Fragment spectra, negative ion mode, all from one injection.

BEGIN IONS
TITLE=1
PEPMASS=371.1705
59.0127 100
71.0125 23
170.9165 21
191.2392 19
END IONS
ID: Ion formula C18H27O8-; adduct and structure open.

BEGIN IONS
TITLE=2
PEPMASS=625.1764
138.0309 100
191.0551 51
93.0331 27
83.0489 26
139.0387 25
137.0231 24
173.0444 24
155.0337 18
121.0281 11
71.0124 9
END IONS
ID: Ion formula C28H33O16-; adduct and structure open.

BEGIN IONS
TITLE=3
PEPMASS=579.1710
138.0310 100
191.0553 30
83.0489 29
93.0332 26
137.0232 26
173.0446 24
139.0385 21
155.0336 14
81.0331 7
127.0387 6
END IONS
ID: Ion formula C27H31O14-; adduct and structure open.

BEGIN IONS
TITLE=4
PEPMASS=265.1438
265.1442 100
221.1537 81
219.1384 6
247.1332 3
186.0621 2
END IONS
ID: Ion formula C15H21O4-; adduct and structure open.

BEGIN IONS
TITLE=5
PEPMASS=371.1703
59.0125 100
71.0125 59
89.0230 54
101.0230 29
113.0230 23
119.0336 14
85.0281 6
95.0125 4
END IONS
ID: Likely formula C18H28O8 ([M-H]-, ion C18H27O8-).

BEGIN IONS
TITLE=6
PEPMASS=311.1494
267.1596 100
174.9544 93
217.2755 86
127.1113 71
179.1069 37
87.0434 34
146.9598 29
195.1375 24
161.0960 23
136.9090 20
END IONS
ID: Ion formula probably C16H23O6-. Much of the strong signal is not assigned to this ion.

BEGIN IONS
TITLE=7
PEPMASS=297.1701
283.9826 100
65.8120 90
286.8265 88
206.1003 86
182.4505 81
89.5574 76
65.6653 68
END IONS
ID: Ion formula probably C16H25O5-. Much of the strong signal is not assigned to this ion.

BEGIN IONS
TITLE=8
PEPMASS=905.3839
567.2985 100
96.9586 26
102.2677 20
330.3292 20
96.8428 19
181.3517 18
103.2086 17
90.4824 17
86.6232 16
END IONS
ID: Ion formula probably C42H65O19S-.
